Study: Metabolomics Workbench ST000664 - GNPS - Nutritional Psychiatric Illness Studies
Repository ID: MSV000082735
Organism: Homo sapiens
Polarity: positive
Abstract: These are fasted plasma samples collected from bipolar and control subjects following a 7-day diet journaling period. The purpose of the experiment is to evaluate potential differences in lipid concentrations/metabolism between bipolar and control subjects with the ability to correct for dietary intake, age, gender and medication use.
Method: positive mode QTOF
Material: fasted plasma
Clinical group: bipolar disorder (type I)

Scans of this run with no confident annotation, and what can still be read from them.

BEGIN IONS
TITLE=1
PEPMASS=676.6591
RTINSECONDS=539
262.251 3
264.269 27 C18H34N+
282.279 3
290.288 2
292.299 11 C20H38N+
310.306 3
628.641 6 C43H82NO+ loss of CH4O2
640.635 11
656.504 3
658.648 100 C44H84NO2+ loss of H2O
END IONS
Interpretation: Tentatively the lipid Cer 44:2;O2 (C44H85NO3, [M+H]+).

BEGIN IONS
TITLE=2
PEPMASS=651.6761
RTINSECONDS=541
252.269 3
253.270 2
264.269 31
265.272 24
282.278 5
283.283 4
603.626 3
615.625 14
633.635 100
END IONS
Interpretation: Best ion formula, uncertain: C42H87N2O2+. Another ion of the same compound would help confirm this. Some main peaks are unassigned, so the spectrum may be mixed.

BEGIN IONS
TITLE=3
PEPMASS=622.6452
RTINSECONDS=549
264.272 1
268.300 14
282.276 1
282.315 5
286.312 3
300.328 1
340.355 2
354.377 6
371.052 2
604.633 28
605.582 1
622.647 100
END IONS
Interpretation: Ion formula C41H84NO2+; adduct and structure open. A better scan would help confirm this.

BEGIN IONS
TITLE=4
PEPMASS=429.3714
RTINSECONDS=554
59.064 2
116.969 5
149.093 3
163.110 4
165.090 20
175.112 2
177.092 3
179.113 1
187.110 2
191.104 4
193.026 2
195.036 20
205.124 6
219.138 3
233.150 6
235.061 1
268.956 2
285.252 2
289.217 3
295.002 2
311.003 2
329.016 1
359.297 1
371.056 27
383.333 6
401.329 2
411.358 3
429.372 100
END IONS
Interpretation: Ion formula C29H49O2+; adduct and structure open. A better scan would help confirm this.

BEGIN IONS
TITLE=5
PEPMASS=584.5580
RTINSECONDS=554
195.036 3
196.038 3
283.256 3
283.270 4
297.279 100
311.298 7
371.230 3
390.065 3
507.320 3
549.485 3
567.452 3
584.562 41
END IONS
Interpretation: Candidate ion formulas, none certain: C36H74NO4+ (34% of fragment height).

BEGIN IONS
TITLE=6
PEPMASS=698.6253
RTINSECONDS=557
95.083 3
135.118 4 C10H15+
147.116 5 C11H15+
163.150 3
233.226 4
243.214 5
259.232 4
293.209 4
295.220 4
312.227 9
369.352 100 C27H45+
370.356 58
371.355 49
411.353 12
425.363 15 C26H49O4+
439.375 32
453.393 23 C28H53O4+
481.421 33
495.430 5
509.447 8
509.465 4
537.484 22
537.501 4
640.621 29 C40H82NO4+ loss of C2H2O2
647.566 10
680.617 57 C42H82NO5+ loss of H2O
680.650 6
681.597 14
END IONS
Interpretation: Best ion formula, uncertain: C42H84NO6+. Likely class: Glycerolipids.

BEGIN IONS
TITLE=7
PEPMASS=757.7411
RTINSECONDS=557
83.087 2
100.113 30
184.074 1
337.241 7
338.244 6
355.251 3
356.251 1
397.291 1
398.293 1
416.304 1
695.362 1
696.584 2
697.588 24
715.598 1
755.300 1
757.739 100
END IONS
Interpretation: Small ions: 100.113 C6H14N+, 83.087 C6H11+.

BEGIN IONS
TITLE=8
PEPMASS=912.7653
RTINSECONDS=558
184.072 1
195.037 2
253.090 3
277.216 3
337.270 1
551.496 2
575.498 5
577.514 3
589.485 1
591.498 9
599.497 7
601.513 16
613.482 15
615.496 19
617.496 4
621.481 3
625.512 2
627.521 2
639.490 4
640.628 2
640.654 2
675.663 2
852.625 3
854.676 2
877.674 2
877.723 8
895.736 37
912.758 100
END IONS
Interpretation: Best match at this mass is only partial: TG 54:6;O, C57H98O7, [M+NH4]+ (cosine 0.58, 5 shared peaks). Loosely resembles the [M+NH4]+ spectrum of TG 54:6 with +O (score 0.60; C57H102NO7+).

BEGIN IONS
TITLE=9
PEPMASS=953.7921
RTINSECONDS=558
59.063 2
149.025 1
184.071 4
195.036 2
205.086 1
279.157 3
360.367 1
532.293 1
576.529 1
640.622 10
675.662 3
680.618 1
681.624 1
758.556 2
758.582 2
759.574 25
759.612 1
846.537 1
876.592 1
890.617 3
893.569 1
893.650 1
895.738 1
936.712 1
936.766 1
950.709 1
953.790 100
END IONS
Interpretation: Ion formula C59H105N2O7+; adduct and structure open. Another ion of the same compound would help confirm this.

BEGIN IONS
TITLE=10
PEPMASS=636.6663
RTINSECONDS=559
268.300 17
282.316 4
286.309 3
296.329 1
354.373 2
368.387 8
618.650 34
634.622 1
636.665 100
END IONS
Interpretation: Ion formula C42H86NO2+; adduct and structure open.

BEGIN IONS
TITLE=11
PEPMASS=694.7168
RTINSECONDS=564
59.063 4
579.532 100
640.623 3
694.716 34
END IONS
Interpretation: Likely inorganic or metal-containing ion.

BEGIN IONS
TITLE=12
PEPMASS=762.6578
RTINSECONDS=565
184.074 3 C9H12O4+•
243.210 1
257.213 1
261.219 1
263.237 1
439.377 3 C27H51O4+
463.377 13 C29H51O4+
465.393 18 C29H53O4+
467.408 15 C29H55O4+
489.392 6 C31H53O4+
491.409 3 C31H55O4+
493.425 1
495.439 1 C31H59O4+
517.423 8 C33H57O4+
519.439 4 C33H59O4+
521.454 2 C33H61O4+
545.454 12 C35H61O4+
547.471 2 C35H63O4+
573.486 4 C37H65O4+
575.499 3
601.515 21
680.619 10 C42H82NO5+ loss of C5H6O
702.597 1
727.620 1 C47H83O5+ loss of H2O + NH3
745.633 6 C47H85O6+ loss of NH3
760.212 1
762.657 100 precursor
END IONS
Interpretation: Ion formula C47H88NO6+; adduct and structure open.

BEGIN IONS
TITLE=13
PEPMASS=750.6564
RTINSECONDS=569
88.079 2
245.229 2 C18H29+
265.254 1 C18H33O+
451.373 5
451.386 3
453.393 12 C28H53O4+
463.354 2
463.385 4
465.392 8 C29H53O4+
477.396 4 C30H53O4+
479.371 2 C29H51O5+
479.404 7
491.407 7 C31H55O4+
493.421 6
505.418 3
507.436 2
521.458 2 C33H61O4+
533.455 4 C34H61O4+
535.463 2
550.555 3 C36H72NO2+
561.493 10
563.503 3 C36H67O4+
575.503 4 C37H67O4+
589.518 19 C38H69O4+
651.700 2
732.717 7
733.636 4 C46H85O6+ loss of NH3
750.660 100 precursor
END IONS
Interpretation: Best ion formula, uncertain: C46H88NO6+. Likely class: Glycerolipids.

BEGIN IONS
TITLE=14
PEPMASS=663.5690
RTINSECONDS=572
135.118 2
147.115 2
161.131 3
189.163 2
243.213 2
257.224 2
277.215 10 C18H29O2+
295.227 27 C18H31O3+
369.352 100 C27H45+
495.265 2
607.382 3
663.565 43 precursor
END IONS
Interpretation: Likely formula C45H74O3 ([M+H]+, ion C45H75O3+). Likely class: Steroids and steroid derivatives.
Chance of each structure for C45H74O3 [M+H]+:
  CCCCCc1oc(CCCCCCC(=O)OC2CCC3(C)C(=CCC4C3CCC3(C)C(C(C)CCCC(C)C)CCC43)C2)c(C)c1C (14%)
  something else (86%)

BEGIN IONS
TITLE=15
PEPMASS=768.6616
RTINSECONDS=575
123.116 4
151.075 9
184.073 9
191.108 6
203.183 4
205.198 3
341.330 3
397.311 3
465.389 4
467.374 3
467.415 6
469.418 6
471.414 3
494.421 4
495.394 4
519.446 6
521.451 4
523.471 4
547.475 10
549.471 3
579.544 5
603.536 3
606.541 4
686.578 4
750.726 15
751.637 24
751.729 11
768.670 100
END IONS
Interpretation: Losses from the precursor: NH3 to 751.637.

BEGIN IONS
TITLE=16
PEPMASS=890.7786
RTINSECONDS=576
279.230 3
311.258 3
545.455 5 C35H61O4+
569.451 7
571.468 15
575.501 11 C37H67O4+
577.517 59 C37H69O4+
589.482 2
591.496 100 C37H67O5+
593.457 5
593.511 8 C37H69O5+
595.469 12
597.484 12
599.496 4
603.534 24 C39H71O4+
617.511 73 C39H69O5+
619.472 3
619.527 4 C39H71O5+
647.502 2
855.741 2
873.690 10
873.750 30 C55H101O7+ loss of NH3
END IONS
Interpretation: Best ion formula, uncertain: C55H104NO7+.

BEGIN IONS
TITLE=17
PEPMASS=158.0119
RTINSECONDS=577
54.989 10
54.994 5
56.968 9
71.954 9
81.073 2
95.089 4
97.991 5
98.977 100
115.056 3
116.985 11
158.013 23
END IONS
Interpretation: Likely inorganic or metal-containing ion.

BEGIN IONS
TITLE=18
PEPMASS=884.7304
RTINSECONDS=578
184.072 2
313.276 1
339.291 1
549.490 3 C35H65O4+
563.465 2 C35H63O5+
571.464 2
573.485 29 C37H65O4+
575.501 43 C37H67O4+
577.518 2
587.463 2
597.486 3 C39H65O4+
599.501 2 C39H67O4+
601.509 1
601.531 2
611.456 2
625.518 7 C41H69O4+
849.694 2 C55H93O6+ loss of H2O + NH3
867.702 15 C55H95O7+ loss of NH3
884.733 100 precursor
END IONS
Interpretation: Best ion formula, uncertain: C55H98NO7+.

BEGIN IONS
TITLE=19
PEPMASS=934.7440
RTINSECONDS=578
59.063 1
337.272 1
339.284 1
589.483 1 C37H65O5+
599.500 1 C39H67O4+
613.480 3 C39H65O5+
615.499 1 C39H67O5+
621.474 1
623.501 33 C41H67O4+
625.518 9 C41H69O4+
633.500 1
637.471 1
647.492 2
649.513 1
661.486 1
874.705 1
876.680 2
899.719 2 C59H95O6+ loss of H2O + NH3
917.717 10
917.806 1
934.754 100 precursor
END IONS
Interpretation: Best ion formula, uncertain: C59H100NO7+.
